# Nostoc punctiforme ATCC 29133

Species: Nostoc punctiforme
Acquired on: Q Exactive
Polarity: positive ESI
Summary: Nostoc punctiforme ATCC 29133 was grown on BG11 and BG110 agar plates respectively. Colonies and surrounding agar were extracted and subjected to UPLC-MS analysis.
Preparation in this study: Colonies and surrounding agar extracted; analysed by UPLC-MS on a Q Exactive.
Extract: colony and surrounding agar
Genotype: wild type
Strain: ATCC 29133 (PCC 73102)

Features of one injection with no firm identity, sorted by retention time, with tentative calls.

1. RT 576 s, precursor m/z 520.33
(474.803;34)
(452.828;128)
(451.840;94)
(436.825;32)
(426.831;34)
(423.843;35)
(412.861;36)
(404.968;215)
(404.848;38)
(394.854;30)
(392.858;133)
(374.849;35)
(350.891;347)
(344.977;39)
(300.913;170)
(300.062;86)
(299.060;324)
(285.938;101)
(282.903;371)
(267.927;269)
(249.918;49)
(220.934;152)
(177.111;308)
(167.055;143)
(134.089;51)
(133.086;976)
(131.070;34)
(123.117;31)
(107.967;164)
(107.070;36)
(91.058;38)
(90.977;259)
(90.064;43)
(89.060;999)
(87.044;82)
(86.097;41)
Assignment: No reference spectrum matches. No confident formula. Fragments with one fitting formula: 89.060 C4H9O2+, 87.044 C4H7O2+.

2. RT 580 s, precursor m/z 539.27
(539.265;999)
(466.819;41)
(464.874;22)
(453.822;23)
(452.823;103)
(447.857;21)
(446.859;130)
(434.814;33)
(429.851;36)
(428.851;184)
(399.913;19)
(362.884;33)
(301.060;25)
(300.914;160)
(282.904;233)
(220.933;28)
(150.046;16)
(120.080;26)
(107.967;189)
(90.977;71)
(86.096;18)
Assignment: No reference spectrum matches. No confident formula. Fragments with one fitting formula: 120.080 C8H10N+, 86.096 C5H12N+.

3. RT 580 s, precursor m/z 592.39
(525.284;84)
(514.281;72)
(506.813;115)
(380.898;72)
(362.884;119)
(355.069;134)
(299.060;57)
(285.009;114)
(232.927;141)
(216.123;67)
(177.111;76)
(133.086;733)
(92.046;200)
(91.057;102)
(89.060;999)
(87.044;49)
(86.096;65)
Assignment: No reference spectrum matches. No confident formula. Fragments with one fitting formula: 89.060 C4H9O2+, 86.096 C5H12N+.

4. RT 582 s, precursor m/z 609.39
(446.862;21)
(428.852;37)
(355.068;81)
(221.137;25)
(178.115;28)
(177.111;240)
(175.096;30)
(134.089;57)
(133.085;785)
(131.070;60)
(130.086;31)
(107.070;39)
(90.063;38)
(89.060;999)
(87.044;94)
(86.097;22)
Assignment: Likely HO-PEG13-OH, OCCOCCOCCOCCOCCOCCOCCOCCOCCOCCOCCOCCOCCO (C26H54O14, [M+NH4]+). Class: Organooxygen compounds. The selected precursor is its M+1 isotope peak.

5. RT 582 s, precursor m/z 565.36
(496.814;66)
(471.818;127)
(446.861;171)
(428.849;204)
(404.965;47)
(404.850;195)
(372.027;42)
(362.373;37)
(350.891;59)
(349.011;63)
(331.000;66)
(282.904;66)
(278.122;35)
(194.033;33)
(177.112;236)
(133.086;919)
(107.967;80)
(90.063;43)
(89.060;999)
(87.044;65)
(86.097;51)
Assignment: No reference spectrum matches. No confident formula. Fragments with one fitting formula: 89.060 C4H9O2+, 87.044 C4H7O2+, 86.097 C5H12N+.

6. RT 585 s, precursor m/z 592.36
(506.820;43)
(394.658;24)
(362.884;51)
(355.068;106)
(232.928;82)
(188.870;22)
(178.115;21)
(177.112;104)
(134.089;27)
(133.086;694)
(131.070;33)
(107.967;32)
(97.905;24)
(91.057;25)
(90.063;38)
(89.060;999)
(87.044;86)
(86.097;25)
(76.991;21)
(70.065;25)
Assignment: Tentatively HO-PEG13-OH, OCCOCCOCCOCCOCCOCCOCCOCCOCCOCCOCCOCCOCCO (C26H54O14, [M+H]+). The selected precursor is its M+1 isotope peak.

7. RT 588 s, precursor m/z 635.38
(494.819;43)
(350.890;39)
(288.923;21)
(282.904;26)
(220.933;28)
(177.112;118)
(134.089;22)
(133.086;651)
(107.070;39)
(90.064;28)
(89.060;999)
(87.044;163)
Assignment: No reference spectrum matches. No confident formula. Fragments with one fitting formula: 89.060 C4H9O2+, 87.044 C4H7O2+.

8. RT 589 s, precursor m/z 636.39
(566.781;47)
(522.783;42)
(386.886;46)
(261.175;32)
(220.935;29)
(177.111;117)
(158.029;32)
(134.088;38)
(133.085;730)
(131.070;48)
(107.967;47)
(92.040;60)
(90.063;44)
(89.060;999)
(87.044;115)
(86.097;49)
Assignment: Tentatively HO-PEG14-OH, OCCOCCOCCOCCOCCOCCOCCOCCOCCOCCOCCOCCOCCOCCO (C28H58O15, [M+H]+). The selected precursor is its M+1 isotope peak.

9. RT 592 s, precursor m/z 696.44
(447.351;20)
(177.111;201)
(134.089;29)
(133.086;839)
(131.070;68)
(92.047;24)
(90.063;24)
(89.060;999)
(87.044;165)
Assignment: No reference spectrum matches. No confident formula. Fragments with one fitting formula: 89.060 C4H9O2+, 87.044 C4H7O2+.

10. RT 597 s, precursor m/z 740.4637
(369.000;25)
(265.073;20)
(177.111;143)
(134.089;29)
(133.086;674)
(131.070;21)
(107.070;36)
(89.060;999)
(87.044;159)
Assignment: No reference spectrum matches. No confident formula. Fragments with one fitting formula: 89.060 C4H9O2+, 87.044 C4H7O2+.

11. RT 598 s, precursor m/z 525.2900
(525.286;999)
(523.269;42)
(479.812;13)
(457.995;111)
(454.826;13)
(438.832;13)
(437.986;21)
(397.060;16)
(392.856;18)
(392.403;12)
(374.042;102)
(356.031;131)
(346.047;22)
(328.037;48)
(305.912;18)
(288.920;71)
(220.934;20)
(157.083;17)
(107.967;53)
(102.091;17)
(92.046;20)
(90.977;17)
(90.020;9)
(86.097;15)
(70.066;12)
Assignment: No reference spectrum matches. No confident formula. Fragments with one fitting formula: 86.097 C5H12N+, 70.066 C4H8N+.

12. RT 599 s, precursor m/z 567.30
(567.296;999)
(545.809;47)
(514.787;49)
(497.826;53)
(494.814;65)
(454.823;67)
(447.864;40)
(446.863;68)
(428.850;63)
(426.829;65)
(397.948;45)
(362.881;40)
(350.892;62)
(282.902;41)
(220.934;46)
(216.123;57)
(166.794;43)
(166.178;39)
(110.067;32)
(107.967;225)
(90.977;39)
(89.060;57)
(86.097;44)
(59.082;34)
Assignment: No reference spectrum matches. No confident formula. Fragments with one fitting formula: 89.060 C4H9O2+, 86.097 C5H12N+.

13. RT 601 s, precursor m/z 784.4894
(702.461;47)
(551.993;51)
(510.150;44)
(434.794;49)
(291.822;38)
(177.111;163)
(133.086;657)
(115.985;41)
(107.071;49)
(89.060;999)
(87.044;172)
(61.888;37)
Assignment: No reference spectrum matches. No confident formula. Fragments with one fitting formula: 89.060 C4H9O2+, 87.044 C4H7O2+.

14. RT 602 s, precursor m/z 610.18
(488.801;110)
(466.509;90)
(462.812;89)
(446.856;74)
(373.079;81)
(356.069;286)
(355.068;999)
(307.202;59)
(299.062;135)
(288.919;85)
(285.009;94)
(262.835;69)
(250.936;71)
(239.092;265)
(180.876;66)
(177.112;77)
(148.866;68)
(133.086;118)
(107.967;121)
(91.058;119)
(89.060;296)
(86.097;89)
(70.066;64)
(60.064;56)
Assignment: Reads as siloxane background ion. This scan alone may not settle the call.

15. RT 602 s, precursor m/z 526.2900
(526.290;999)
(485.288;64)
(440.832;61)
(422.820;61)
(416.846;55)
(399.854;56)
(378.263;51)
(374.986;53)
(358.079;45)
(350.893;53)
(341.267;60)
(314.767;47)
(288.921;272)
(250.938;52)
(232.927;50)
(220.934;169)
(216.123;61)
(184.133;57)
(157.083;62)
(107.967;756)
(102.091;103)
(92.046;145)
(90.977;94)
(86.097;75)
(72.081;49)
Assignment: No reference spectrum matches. No confident formula. Fragments with one fitting formula: 86.097 C5H12N+, 72.081 C4H10N+.

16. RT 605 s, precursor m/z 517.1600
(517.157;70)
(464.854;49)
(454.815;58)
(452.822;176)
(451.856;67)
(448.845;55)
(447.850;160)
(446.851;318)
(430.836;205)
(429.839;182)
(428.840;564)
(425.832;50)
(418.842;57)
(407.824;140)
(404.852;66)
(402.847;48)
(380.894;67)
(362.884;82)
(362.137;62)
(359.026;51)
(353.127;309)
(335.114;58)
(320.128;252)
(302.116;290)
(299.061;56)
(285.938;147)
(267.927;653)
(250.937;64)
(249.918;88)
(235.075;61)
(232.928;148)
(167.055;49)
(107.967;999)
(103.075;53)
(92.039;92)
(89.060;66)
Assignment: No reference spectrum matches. No confident formula. Fragments with one fitting formula: 103.075 C5H11O2+, 89.060 C4H9O2+.
